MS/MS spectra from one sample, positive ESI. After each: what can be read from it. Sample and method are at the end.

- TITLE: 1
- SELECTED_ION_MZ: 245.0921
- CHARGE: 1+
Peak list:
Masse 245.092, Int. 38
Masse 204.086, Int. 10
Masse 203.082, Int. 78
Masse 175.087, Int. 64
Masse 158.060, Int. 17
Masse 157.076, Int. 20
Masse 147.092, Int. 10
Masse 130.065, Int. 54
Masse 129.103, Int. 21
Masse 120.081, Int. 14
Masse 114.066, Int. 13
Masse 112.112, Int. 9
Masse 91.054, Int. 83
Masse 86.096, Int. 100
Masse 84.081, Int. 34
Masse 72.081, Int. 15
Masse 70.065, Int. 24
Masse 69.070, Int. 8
Ion formula C13H13N2O3+; adduct and structure open. Elutes at 73 s.
Assigned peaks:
69.070 = C5H9+ loss of C8H4N2O3
70.065 = C4H8N+ loss of C9H5NO3
91.054 = C7H7+ loss of C6H6N2O3
120.081 = C8H10N+ loss of C5H3NO3
130.065 = C9H8N+ loss of C4H5NO3
147.092 = C9H11N2+ loss of C4H2O3
157.076 = C10H9N2+ loss of C3H4O3
158.060 = C10H8NO+ loss of C3H5NO2
175.087 = C10H11N2O+ loss of C3H2O2
203.082 = C11H11N2O2+ loss of C2H2O
245.092 = C13H13N2O3+ precursor

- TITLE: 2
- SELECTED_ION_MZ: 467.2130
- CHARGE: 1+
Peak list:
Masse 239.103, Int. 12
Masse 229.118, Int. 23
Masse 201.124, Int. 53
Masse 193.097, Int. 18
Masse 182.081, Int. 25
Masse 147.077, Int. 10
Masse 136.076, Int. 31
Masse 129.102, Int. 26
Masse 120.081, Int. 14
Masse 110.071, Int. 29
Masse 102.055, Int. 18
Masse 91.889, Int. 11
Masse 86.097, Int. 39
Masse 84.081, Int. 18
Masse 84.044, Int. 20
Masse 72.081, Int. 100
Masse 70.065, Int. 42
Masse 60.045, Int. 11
Fragments with one fitting formula: 147.077 C5H11N2O3+, 136.076 C8H10NO+, 129.102 C6H13N2O+, 120.081 C8H10N+, 110.071 C5H8N3+, 102.055 C4H8NO2+, 86.097 C5H12N+, 84.081 C5H10N+, 84.044 C4H6NO+, 72.081 C4H10N+, 70.065 C4H8N+, 60.045 C2H6NO+. Possible markers: 136.076 (tyrosine immonium), 110.071 (histidine immonium), 86.097 (leucine or isoleucine immonium). Elutes at 74 s.

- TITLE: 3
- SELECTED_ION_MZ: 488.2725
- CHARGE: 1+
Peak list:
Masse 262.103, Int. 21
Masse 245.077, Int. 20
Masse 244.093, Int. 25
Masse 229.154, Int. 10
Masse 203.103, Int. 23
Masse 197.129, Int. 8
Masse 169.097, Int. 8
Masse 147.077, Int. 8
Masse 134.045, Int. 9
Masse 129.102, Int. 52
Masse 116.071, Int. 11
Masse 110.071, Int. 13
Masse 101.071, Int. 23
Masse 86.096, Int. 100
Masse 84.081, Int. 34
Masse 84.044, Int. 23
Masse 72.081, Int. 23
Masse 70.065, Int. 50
Likely formula C21H37N5O8 ([M+H]+, ion C21H38N5O8+). Likely class: Polypeptides. This scan alone may not settle the call. Elutes at 74 s.
Assigned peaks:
70.065 = C4H8N+
72.081 = C4H10N+
84.044 = C4H6NO+
84.081 = C5H10N+
86.096 = C5H12N+
101.071 = C4H9N2O+
110.071 = C5H8N3+
116.071 = C5H10NO2+
129.102 = C6H13N2O+
134.045 = C4H8NO4+
147.077 = C5H11N2O3+
169.097 = C8H13N2O2+
197.129 = C10H17N2O2+
203.103 = C8H15N2O4+
229.154 = C11H21N2O3+
244.093 = C9H14N3O5+
245.077 = C9H13N2O6+
262.103 = C9H16N3O6+

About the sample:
Species: Bifidobacterium longum
MS platform: Q Exactive
Preparation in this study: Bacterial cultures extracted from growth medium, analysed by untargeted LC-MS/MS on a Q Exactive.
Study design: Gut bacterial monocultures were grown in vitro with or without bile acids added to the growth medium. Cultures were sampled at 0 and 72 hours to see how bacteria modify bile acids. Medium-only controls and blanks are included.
Run details: treatment: bile acids added; strain: G000007525 | Bifidobacterium longum subsp. longum 44B; time: 72 h; material: bacterial culture
Data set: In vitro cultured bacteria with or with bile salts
